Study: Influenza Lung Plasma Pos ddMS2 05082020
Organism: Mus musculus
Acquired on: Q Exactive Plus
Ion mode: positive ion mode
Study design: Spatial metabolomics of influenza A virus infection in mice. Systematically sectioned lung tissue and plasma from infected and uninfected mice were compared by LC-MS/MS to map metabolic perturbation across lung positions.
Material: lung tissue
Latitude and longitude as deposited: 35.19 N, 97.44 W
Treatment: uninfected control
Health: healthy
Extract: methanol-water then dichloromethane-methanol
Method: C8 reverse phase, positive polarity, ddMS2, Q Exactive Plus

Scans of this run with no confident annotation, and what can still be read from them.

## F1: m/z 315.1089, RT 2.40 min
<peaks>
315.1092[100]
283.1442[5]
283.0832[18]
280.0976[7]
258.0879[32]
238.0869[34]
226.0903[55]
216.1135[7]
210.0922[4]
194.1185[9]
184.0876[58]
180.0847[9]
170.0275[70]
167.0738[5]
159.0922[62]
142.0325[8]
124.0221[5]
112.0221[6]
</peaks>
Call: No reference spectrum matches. No formula scored well. Fragments with one fitting formula: 159.0922 C10H11N2+.

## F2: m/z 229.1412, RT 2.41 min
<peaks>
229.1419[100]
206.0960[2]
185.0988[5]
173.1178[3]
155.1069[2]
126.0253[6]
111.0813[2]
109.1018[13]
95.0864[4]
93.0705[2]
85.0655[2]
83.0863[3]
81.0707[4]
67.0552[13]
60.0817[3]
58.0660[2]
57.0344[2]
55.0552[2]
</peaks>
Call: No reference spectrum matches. No formula scored well. Fragments with one fitting formula: 60.0817 C3H10N+.

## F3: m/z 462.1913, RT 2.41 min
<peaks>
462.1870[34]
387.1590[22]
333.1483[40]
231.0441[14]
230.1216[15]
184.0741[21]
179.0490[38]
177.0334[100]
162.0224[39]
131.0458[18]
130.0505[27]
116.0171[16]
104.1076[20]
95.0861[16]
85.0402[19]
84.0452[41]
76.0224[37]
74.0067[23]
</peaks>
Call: Ion C19H32N3O8S+, likely [M+H]+ of C19H31N3O8S; structure open.
Chance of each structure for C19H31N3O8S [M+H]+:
CCCCCC1OC(=O)CC1SCC(NC(=O)CCC(N)C(=O)O)C(=O)NCC(=O)O (in silico): 0.08
CCCCC=CC(CC(=O)O)SCC(NC(=O)CCC(N)C(=O)O)C(=O)NCC(=O)O (in silico): 0.03
something else: 0.89

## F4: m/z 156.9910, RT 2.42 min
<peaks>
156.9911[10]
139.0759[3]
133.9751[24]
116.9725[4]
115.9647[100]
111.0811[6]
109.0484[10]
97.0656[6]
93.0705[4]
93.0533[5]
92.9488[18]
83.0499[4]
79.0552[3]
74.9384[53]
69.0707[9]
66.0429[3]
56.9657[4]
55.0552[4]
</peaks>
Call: Likely inorganic or metal-containing ion.

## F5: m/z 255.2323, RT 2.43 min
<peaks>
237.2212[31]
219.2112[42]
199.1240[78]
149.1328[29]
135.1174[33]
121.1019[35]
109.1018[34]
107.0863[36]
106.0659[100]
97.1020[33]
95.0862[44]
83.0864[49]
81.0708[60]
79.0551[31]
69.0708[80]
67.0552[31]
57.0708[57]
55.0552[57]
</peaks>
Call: The ion is C16H31O2+.

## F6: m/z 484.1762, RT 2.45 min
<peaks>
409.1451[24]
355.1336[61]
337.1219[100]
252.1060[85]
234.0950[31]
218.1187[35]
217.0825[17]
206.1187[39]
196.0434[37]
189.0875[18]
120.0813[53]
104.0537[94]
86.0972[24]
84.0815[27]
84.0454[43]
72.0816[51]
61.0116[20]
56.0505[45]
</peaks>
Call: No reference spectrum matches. No formula scored well. Fragments with one fitting formula: 120.0813 C8H10N+, 72.0816 C4H10N+, 56.0505 C3H6N+.

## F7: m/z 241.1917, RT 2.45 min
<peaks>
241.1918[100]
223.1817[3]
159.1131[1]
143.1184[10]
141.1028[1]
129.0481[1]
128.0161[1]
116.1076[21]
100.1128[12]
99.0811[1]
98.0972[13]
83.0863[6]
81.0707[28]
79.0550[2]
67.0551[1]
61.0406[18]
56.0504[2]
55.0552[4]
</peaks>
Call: Ion C13H25N2O2+, likely [M+H]+ of C13H24N2O2; structure open. This scan alone may not settle the call.
Chance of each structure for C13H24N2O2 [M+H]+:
1-cyclohexyl-3-(4-hydroxycyclohexyl)urea, O=C(NC1CCCCC1)NC1CCC(O)CC1: 0.45
something else: 0.55

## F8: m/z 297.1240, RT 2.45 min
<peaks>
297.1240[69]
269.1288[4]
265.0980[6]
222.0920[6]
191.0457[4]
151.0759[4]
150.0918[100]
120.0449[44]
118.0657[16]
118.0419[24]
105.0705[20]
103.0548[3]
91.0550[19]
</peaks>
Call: Ion C17H17N2O3+, likely [M+H]+ of C17H16N2O3; structure open.

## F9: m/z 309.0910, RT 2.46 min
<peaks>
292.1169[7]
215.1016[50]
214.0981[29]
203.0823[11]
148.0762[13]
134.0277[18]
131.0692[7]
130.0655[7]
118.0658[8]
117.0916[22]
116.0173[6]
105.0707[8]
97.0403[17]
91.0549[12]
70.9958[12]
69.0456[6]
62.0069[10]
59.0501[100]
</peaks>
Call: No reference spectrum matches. No formula scored well. Fragments with one fitting formula: 117.0916 C6H13O2+, 97.0403 C4H5N2O+, 59.0501 C3H7O+.

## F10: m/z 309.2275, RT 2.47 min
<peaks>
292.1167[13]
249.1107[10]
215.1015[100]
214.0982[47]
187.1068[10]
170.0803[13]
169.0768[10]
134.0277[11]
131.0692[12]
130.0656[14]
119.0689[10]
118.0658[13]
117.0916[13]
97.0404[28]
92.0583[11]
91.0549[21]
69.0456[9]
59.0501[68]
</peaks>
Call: Ion formula probably C15H33O6+.

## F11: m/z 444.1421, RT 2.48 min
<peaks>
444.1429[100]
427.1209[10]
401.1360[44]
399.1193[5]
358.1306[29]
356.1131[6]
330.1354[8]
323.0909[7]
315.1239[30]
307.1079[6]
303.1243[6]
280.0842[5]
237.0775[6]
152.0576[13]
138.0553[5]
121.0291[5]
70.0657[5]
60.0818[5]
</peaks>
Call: Likely metal adduct ion.

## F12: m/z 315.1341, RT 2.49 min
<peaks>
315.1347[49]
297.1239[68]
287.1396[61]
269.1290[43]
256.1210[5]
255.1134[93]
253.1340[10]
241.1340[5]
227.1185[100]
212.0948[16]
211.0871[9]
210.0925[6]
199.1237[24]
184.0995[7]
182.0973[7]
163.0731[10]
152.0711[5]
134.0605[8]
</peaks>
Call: [M+H]+ of C17H18N2O4; a weak lead is C=CC1=C(C)C(=O)NC1=Cc1[nH]c(C=O)c(CCC(=O)O)c1C or something close to it. Class: Tetrapyrroles and derivatives.
Chance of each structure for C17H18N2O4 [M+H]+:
C=CC1=C(C)C(=O)NC1=Cc1[nH]c(C=O)c(CCC(=O)O)c1C: 0.41
C=CC1=C(C)C(=Cc2[nH]c(C=O)c(CCC(=O)O)c2C)NC1=O: 0.23
something else: 0.36

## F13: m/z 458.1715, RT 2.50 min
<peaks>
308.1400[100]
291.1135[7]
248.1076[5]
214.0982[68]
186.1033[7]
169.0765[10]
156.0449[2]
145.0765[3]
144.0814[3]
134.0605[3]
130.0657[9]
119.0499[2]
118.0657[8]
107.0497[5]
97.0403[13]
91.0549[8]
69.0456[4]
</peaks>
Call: Ion formula probably C26H24N3O5+.

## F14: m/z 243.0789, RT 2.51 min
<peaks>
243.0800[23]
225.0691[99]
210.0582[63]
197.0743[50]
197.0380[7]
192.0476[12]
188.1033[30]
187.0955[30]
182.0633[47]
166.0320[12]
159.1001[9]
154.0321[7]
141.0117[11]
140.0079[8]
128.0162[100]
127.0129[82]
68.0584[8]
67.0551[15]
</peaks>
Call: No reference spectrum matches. No formula scored well. Precursor loses H2O to 225.0691, CH2O2 to 197.0743. Fragments with one fitting formula: 67.0551 C5H7+.

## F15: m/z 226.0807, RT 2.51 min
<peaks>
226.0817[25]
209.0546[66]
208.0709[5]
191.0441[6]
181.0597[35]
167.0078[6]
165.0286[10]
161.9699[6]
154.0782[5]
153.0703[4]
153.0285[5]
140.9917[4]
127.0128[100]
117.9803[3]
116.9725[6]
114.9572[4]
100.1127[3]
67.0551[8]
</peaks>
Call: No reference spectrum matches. Formula candidates: C7H13N3NaO4+ (70% of fragment height). Precursor loses NH3 to 209.0546, CH3NO to 181.0597.

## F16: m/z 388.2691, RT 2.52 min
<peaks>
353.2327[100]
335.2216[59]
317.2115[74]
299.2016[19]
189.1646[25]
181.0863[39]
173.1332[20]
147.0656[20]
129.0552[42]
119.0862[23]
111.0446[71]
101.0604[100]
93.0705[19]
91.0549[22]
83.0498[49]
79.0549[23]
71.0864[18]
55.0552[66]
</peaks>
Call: [M+NH4]+ of C20H34O6; best candidate, uncertain: 6-keto-PGF1a, CCCCCC(O)C=CC1C(O)CC(O)C1CC(=O)CCCCC(=O)O. Class: Fatty Acyls.
Chance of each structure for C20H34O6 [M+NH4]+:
6-keto-PGF1a, CCCCCC(O)C=CC1C(O)CC(O)C1CC(=O)CCCCC(=O)O: 0.61
CCCCCC(O)C=CC1C(O)CC2OC(C(O)CCCC(=O)O)CC21: 0.05
CCCCCC=CCC(O)C=CC(O)C1CC(O)C(CCCC(=O)O)O1: 0.04
something else: 0.30

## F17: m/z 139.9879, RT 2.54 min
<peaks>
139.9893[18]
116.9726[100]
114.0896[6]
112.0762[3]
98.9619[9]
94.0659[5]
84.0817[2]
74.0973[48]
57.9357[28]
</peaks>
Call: Likely inorganic or metal-containing ion. This scan alone may not settle the call.

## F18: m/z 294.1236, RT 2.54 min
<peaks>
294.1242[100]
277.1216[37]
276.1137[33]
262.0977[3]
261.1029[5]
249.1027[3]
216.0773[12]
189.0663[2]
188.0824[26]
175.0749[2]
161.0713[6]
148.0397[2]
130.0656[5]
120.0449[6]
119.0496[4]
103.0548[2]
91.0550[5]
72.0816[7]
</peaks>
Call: [M+H]+ of C17H15N3O2; best candidate, uncertain: 4-(6-benzyl-4-hydroxy-5-iminopyrazin-2-yl)phenol, N=c1c(Cc2ccccc2)nc(-c2ccc(O)cc2)cn1O.
Chance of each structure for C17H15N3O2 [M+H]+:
4-(6-benzyl-4-hydroxy-5-iminopyrazin-2-yl)phenol, N=c1c(Cc2ccccc2)nc(-c2ccc(O)cc2)cn1O: 0.56
N=c1c(Cc2ccccc2)nc(-c2cccc(O)c2)cn1O (in silico): 0.03
something else: 0.41

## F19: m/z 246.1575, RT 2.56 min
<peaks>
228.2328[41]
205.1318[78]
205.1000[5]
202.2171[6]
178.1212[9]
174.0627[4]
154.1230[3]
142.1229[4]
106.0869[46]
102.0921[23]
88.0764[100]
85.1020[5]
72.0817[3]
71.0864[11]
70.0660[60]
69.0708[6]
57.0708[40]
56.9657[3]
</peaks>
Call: Ion formula probably C12H21N3NaO+. This ion alone may not settle the call.

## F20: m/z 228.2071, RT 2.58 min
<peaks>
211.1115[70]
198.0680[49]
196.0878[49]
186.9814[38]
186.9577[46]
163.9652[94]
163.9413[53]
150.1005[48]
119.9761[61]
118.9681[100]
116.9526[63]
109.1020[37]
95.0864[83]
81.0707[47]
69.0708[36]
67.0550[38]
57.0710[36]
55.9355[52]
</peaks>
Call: The ion is C12H26N3O+. This scan alone may not settle the call.

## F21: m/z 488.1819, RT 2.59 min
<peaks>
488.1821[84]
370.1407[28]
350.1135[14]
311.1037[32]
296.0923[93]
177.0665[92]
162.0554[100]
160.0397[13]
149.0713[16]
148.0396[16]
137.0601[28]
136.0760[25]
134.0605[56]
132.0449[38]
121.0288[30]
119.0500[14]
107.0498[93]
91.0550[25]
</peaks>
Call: Ion C27H26N3O6+, likely [M+H]+ of C27H25N3O6; structure open. This scan alone may not settle the call.

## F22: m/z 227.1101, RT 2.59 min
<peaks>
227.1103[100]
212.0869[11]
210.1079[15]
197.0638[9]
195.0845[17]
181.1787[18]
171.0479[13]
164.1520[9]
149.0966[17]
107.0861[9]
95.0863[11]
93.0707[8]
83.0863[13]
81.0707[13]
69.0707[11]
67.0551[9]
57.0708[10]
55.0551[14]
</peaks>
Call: Ion C12H19O2S+, likely [M+H]+ of C12H18O2S; structure open.

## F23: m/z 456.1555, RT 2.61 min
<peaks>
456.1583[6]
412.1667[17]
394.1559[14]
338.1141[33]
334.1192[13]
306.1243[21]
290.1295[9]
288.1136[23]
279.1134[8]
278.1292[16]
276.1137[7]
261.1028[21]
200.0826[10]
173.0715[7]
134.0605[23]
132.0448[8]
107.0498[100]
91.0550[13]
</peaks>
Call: Ion C26H22N3O5+, likely [M+H]+ of C26H21N3O5; structure open.
Chance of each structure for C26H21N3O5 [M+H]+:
c2-hydroperoxy-coelenterazine, O=C1N2C=C(c3ccc(O)cc3)N=C(Cc3ccccc3)C2=NC1(Cc1ccc(O)cc1)OO: 0.27
coelenterazine dioxetanone, O=C1OOC1(Cc1ccc(O)cc1)Nc1ncc(-c2ccc(O)cc2)nc1Cc1ccccc1: 0.25
something else: 0.48

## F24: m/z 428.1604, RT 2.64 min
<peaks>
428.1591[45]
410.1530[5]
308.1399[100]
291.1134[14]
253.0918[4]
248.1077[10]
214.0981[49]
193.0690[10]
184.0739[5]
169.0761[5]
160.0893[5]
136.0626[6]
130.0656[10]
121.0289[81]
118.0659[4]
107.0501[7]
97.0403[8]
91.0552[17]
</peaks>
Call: Ion C25H22N3O4+, likely [M+H]+ of C25H21N3O4; structure open.

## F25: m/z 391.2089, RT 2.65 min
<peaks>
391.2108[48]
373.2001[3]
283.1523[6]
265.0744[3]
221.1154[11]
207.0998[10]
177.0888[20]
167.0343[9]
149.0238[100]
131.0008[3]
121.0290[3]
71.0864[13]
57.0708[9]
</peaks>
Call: Ion formula probably C20H32NaO6+.
